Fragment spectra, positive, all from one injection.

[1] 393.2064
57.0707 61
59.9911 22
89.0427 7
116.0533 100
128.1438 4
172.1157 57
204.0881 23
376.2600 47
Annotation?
Likely formula C18H36N2OS3 ([M+H]+, ion C18H37N2OS3+). Estimated probability 0.88. Observed at 36.3 min.
Assigned peaks: 57.0707: C4H9+; 59.9911: CH2NS+; 89.0427: C4H9S+; 116.0533: C5H10NS+; 128.1438: C8H18N+; 172.1157: C9H18NS+; 204.0881: C9H18NS2+
Possible structures for C18H36N2OS3 [M+H]+ (probability): CCCCN(CCCC)C(=O)SSC(=S)N(CCCC)CCCC (in silico) 0.16; CCCCN(CCCC)C(=S)S(=O)C(=S)N(CCCC)CCCC (in silico) 0.03; something else 0.81

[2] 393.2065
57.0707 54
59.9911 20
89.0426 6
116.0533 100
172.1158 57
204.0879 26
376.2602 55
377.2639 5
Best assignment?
Likely formula C18H36N2OS3 ([M+H]+, ion C18H37N2OS3+). Estimated probability 0.87. Observed at 36.3 min.
Assigned peaks: 57.0707: C4H9+; 59.9911: CH2NS+; 89.0426: C4H9S+; 116.0533: C5H10NS+; 172.1158: C9H18NS+; 204.0879: C9H18NS2+
Possible structures for C18H36N2OS3 [M+H]+ (probability): CCCCN(CCCC)C(=O)SSC(=S)N(CCCC)CCCC (in silico) 0.16; CCCCN(CCCC)C(=S)S(=O)C(=S)N(CCCC)CCCC (in silico) 0.03; something else 0.81

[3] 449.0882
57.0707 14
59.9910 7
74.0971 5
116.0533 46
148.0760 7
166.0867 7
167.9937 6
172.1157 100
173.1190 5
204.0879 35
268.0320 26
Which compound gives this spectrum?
Low-mass fragments fit 148.0760 C9H10NO+, 57.0707 C4H9+. No formula scored well. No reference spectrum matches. Observed at 36.3 min.

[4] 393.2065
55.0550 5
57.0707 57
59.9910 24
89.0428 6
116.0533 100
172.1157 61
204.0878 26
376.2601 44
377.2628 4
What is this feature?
Likely formula C18H36N2OS3 ([M+H]+, ion C18H37N2OS3+). Estimated probability 0.88. Observed at 36.2 min.
Assigned peaks: 55.0550: C4H7+; 57.0707: C4H9+; 59.9910: CH2NS+; 89.0428: C4H9S+; 116.0533: C5H10NS+; 172.1157: C9H18NS+; 204.0878: C9H18NS2+
Possible structures for C18H36N2OS3 [M+H]+ (probability): CCCCN(CCCC)C(=O)SSC(=S)N(CCCC)CCCC (in silico) 0.16; CCCCN(CCCC)C(=S)S(=O)C(=S)N(CCCC)CCCC (in silico) 0.03; something else 0.81

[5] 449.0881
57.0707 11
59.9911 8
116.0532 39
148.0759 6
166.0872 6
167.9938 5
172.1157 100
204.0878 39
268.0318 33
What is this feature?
Low-mass fragments fit 166.0872 C9H12NO2+, 57.0707 C4H9+. No formula scored well. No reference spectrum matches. Observed at 36.3 min.

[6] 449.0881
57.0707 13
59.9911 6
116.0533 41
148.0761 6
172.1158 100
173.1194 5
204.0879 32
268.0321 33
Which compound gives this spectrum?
Low-mass fragments fit 148.0761 C9H10NO+, 57.0707 C4H9+. No formula scored well. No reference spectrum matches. Observed at 36.2 min.

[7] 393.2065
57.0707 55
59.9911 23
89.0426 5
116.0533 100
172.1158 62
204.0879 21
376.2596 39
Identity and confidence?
Likely formula C18H36N2OS3 ([M+H]+, ion C18H37N2OS3+). Estimated probability 0.88. Observed at 36.2 min.
Assigned peaks: 57.0707: C4H9+; 59.9911: CH2NS+; 89.0426: C4H9S+; 116.0533: C5H10NS+; 172.1158: C9H18NS+; 204.0879: C9H18NS2+
Possible structures for C18H36N2OS3 [M+H]+ (probability): CCCCN(CCCC)C(=O)SSC(=S)N(CCCC)CCCC (in silico) 0.16; CCCCN(CCCC)C(=S)S(=O)C(=S)N(CCCC)CCCC (in silico) 0.03; something else 0.81

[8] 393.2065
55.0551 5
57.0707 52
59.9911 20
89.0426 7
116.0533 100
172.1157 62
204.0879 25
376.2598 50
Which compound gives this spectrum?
Likely formula C18H36N2OS3 ([M+H]+, ion C18H37N2OS3+). Estimated probability 0.88. Observed at 36.3 min.
Assigned peaks: 55.0551: C4H7+; 57.0707: C4H9+; 59.9911: CH2NS+; 89.0426: C4H9S+; 116.0533: C5H10NS+; 172.1157: C9H18NS+; 204.0879: C9H18NS2+
Possible structures for C18H36N2OS3 [M+H]+ (probability): CCCCN(CCCC)C(=O)SSC(=S)N(CCCC)CCCC (in silico) 0.16; CCCCN(CCCC)C(=S)S(=O)C(=S)N(CCCC)CCCC (in silico) 0.03; something else 0.81

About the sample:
Source given for the study: environmental samples
Method: hydroxyl derivatization
Title: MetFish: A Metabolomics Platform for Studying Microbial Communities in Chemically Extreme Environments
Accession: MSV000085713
